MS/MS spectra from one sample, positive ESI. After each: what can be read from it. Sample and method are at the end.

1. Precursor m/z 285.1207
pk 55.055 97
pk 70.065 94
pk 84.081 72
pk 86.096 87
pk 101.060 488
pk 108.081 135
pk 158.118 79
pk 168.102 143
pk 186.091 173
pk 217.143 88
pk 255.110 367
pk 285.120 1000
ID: C14H18N2NaO3+; most likely C14H18N2O3 as [M+Na]+. No structure assigned. A better scan would help confirm this. (p = 0.72). RT = 2.3 min.
Fragment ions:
55.055 C4H7+
70.065 C4H8N+
84.081 C5H10N+
86.096 C5H12N+
101.060 C5H9O2+
108.081 C7H10N+
158.118 C8H16NO2+
168.102 C9H14NO2+
186.091 C12H12NO+ (C2H6NNaO2 lost)
255.110 C13H16N2NaO2+ (CH2O lost)
285.120 C14H18N2NaO3+ (precursor)

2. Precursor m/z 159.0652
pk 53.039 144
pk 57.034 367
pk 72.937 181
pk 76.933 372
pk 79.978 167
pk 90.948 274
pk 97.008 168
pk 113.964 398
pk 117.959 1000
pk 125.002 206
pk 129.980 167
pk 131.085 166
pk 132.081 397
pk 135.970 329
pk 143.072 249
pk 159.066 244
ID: Tentative composition C7H11O4+. A better scan would help confirm this. Much of the strong signal is not assigned to this ion. RT = 2.2 min

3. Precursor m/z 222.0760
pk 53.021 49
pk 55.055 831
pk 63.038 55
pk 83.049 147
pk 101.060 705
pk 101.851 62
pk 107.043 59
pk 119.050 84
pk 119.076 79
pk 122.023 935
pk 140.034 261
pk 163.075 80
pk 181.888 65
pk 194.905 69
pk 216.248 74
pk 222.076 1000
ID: Tentative composition C11H12NO4+. A better scan would help confirm this. (p = 0.58). RT = 2.3 min.
Fragment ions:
55.055 C4H7+
83.049 C5H7O+
101.060 C5H9O2+
119.050 C8H7O+
122.023 C6H4NO2+
140.034 C6H6NO3+ (C5H6O lost)
163.075 C10H11O2+ (CHNO2 lost)
222.076 C11H12NO4+ (precursor)

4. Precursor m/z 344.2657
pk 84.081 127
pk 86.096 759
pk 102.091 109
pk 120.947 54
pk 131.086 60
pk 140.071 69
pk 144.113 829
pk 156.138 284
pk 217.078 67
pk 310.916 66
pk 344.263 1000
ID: Low-mass fragments fit 156.138 C9H18NO+, 140.071 C7H10NO2+, 102.091 C5H12NO+, 86.096 C5H12N+, 84.081 C5H10N+. Formula: undetermined. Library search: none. RT = 2.5 min

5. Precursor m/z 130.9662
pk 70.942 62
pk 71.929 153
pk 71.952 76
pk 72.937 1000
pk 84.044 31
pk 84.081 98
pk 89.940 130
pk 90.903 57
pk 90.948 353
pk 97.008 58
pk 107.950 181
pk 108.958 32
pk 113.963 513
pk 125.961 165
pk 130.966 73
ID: Likely inorganic or metal-containing ion. (p = 0.80). RT = 2.1 min

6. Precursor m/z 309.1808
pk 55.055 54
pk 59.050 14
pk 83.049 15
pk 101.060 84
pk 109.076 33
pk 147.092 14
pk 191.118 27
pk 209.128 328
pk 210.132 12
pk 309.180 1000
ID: Tentative composition C16H25N2O4+. (p = 0.58). RT = 2.3 min.
Fragment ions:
55.055 C4H7+
59.050 C3H7O+
83.049 C5H7O+
101.060 C5H9O2+
109.076 C6H9N2+
147.092 C9H11N2+
191.118 C11H15N2O+
209.128 C11H17N2O2+
309.180 C16H25N2O4+ (precursor)

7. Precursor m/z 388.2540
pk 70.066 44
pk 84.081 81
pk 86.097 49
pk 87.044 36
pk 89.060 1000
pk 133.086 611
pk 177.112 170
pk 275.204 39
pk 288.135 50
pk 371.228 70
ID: Likely Octaethylene glycol, OCCOCCOCCOCCOCCOCCOCCOCCO (C16H34O9, [M+NH4]+). (p = 0.90). RT = 2.5 min.
Candidates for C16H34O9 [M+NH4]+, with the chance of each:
Octaethylene glycol, OCCOCCOCCOCCOCCOCCOCCOCCO: 0.90
not listed: 0.10
Fragment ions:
89.060 C4H9O2+ (piece *CCOCCO)
133.086 C6H13O3+ (piece *CCOCCOCCO)
177.112 C8H17O4+ (piece *CCOCCOCCOCCO)
371.228 C16H35O9+ (NH3 lost)

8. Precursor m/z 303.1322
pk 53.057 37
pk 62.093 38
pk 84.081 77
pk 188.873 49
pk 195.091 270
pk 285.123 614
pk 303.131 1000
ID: Ranked ion formulas (unconfirmed): C16H19N2O4+ 0.81. If right, neutral C16H18N2O4, [M+H]+. If C16H19N2O4+: fragment formulas: 285.123 C16H17N2O3+, 195.091 C13H11N2+, 84.081 C5H10N+. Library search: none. RT = 2.2 min

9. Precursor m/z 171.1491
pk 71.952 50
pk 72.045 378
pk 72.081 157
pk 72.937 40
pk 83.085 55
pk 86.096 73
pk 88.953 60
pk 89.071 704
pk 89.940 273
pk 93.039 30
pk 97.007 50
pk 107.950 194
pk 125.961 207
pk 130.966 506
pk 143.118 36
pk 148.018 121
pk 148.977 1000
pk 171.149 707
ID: Tentative composition C9H19N2O+. Much of the strong signal is not assigned to this ion. RT = 2.3 min

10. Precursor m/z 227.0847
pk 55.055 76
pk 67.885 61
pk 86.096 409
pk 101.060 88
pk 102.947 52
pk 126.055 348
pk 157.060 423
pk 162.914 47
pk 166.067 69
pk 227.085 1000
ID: Tentative composition C10H15N2O2S+. This spectrum alone may not be enough to confirm it. (p = 0.65). RT = 2.4 min.
Fragment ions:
55.055 C4H7+
86.096 C5H12N+
101.060 C5H9O2+
126.055 C6H8NO2+
227.085 C10H15N2O2S+ (precursor)

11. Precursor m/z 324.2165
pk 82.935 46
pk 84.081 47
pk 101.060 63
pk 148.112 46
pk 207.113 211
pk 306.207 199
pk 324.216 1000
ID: C18H30NO4+; most likely C18H29NO4 as [M+H]+. No structure assigned. (p = 0.72). RT = 2.0 min.
Fragment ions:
84.081 C5H10N+
101.060 C5H9O2+
148.112 C10H14N+
306.207 C18H28NO3+ (H2O lost)
324.216 C18H30NO4+ (precursor)

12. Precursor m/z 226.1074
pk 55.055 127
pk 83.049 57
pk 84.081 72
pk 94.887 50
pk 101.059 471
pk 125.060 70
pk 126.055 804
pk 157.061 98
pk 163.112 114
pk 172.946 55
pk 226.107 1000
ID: Tentative composition C11H16NO4+. (p = 0.63). RT = 2.3 min.
Candidates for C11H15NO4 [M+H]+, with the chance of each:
5-(3-hydroxy-2-methyl-4-oxo-1-pyridinyl)pentanoic acid, Cc1c(O)c(=O)ccn1CCCCC(=O)O: 0.35
not listed: 0.65
Fragment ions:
55.055 C4H7+
83.049 C5H7O+
84.081 C5H10N+
101.059 C5H9O2+
125.060 C7H9O2+
126.055 C6H8NO2+
226.107 C11H16NO4+ (precursor)

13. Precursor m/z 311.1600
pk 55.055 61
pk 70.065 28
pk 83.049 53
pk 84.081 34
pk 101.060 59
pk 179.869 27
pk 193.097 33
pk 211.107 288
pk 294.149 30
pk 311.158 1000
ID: C15H23N2O5+; most likely C15H22N2O5 as [M+H]+. No structure assigned. A better scan would help confirm this. (p = 0.72). RT = 2.3 min.
Fragment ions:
55.055 C4H7+
70.065 C4H8N+
83.049 C5H7O+
84.081 C5H10N+
101.060 C5H9O2+
193.097 C10H13N2O2+
211.107 C10H15N2O3+
311.158 C15H23N2O5+ (precursor)

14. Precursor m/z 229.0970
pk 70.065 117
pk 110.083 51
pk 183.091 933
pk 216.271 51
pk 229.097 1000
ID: C13H13N2O2+; most likely C13H12N2O2 as [M+H]+. No structure assigned. (p = 0.79). RT = 2.3 min.
Fragment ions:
70.065 C4H8N+
183.091 C12H11N2+ (CH2O2 lost)
229.097 C13H13N2O2+ (precursor)

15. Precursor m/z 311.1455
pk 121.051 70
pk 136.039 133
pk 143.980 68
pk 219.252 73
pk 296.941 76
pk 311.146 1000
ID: Tentative composition C14H24NaO6+. Another ion of the same compound would help confirm this. RT = 2.4 min

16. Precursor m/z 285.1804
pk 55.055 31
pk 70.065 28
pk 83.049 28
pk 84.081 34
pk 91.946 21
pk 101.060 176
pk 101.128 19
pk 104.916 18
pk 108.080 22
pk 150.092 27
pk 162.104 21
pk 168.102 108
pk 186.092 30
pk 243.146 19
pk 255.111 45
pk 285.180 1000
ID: Tentative composition C14H25N2O4+. (p = 0.58). RT = 2.3 min.
Candidates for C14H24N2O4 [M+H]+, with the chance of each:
O=C(O)CCCCN=CCCC=NCCCCC(=O)O (in silico): 0.13
not listed: 0.87
Fragment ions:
55.055 C4H7+
70.065 C4H8N+
83.049 C5H7O+
84.081 C5H10N+
101.060 C5H9O2+
108.080 C7H10N+
150.092 C9H12NO+
162.104 C11H14O+•
168.102 C9H14NO2+
186.092 C12H12NO+ (C2H13NO3 lost)
285.180 C14H25N2O4+ (precursor)

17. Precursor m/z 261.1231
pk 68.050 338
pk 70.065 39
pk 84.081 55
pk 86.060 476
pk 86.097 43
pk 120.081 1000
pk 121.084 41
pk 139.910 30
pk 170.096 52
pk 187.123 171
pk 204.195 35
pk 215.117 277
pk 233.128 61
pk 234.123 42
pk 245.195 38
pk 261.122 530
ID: [M+H]+ of C14H16N2O3; probably cyclo(-L-Phe-D-6-Hyp), O=C1C(Cc2ccccc2)N=C(O)C2(O)CCCN12 or a near isomer. (p = 0.72). RT = 2.2 min.
Candidates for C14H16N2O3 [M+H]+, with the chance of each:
cyclo(Phe-4-Hyp), O=C1C(Cc2ccccc2)N=C(O)C2CC(O)CN12: 0.30
cyclo(-L-Phe-D-6-Hyp), O=C1C(Cc2ccccc2)N=C(O)C2(O)CCCN12: 0.22
O=C1NC(Cc2ccccc2)C(=O)N2CCC(O)C12: 0.08
3S-hydroxylcyclo(S-Pro-S-Phe), O=C1NC(Cc2ccccc2)C(=O)N2C(O)CCC12: 0.06
not listed: 0.34
Fragment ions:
68.050 C4H6N+
84.081 C5H10N+
86.060 C4H8NO+
86.097 C5H12N+
120.081 C8H10N+
170.096 C12H12N+ (C2H5NO3 lost)
187.123 C12H15N2+ (C2H2O3 lost)
215.117 C13H15N2O+ (CH2O2 lost)
233.128 C13H17N2O2+ (CO lost)
261.122 C14H17N2O3+ (precursor)

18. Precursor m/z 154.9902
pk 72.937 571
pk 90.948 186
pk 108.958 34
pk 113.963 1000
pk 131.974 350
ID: Likely inorganic or metal-containing ion. (p = 0.80). RT = 2.2 min

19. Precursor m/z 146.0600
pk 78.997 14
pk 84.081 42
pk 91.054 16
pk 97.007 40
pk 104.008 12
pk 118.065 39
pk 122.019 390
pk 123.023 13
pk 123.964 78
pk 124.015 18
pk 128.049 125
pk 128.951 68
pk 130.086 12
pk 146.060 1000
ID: Ion formula C9H8NO+; adduct and structure open. RT = 2.3 min

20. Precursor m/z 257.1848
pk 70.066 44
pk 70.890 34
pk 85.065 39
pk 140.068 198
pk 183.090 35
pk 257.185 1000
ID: Low-mass fragments fit 85.065 C5H9O+, 70.066 C4H8N+. Formula: undetermined. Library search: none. RT = 2.1 min

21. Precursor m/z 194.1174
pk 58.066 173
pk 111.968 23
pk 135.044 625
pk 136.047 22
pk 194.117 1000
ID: [M]+ of C11H16NO2; best candidate, uncertain: (4-carboxyphenyl)methyl-trimethylazanium, C[N+](C)(C)Cc1ccc(C(=O)O)cc1. (p = 0.58). RT = 2.2 min.
Candidates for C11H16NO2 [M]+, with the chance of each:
(4-carboxyphenyl)methyl-trimethylazanium, C[N+](C)(C)Cc1ccc(C(=O)O)cc1: 0.58
(3-carboxyphenyl)methyl-trimethylazanium, C[N+](C)(C)Cc1cccc(C(=O)O)c1: 0.06
not listed: 0.36
Fragment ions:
58.066 C3H8N+
135.044 C8H7O2+ (C3H9N lost)
194.117 C11H16NO2+ (precursor)

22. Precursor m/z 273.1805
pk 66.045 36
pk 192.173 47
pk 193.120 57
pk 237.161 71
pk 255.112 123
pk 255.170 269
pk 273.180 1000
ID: Tentative composition C13H25N2O4+. A better scan would help confirm this. RT = 2.4 min

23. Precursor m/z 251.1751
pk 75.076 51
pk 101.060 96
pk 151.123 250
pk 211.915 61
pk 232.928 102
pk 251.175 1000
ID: Tentative composition C14H23N2O2+. (p = 0.88). RT = 2.0 min.
Fragment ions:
101.060 C5H9O2+
151.123 C9H15N2+
251.175 C14H23N2O2+ (precursor)

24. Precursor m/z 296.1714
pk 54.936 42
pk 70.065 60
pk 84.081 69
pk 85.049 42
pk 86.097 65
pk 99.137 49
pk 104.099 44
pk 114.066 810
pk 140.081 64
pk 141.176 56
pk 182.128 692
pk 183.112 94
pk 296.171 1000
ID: Low-mass fragments fit 114.066 C4H8N3O+, 86.097 C5H12N+, 84.081 C5H10N+, 70.065 C4H8N+. Ranked ion formulas (unconfirmed): C13H22N5O3+ 0.33. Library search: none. RT = 2.3 min

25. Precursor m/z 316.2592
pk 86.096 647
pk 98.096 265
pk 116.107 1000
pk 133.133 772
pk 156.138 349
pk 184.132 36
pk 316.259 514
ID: Ranked ion formulas (unconfirmed): C16H34N3O3+ 0.77. If right, neutral C16H33N3O3, [M+H]+. If C16H34N3O3+: peaks explained: 156.138 C9H18NO+, 133.133 C6H17N2O+, 116.107 C6H14NO+, 98.096 C6H12N+, 86.096 C5H12N+. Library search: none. RT = 2.3 min

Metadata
Sample origin: Rattus
Instrument: Q Exactive
Preparation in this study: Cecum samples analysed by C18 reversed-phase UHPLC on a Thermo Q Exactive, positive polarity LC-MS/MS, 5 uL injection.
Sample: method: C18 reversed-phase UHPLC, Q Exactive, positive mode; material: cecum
Dataset: SEED - Rat Cecum
Keywords: SEED, CMI, rat, cecum
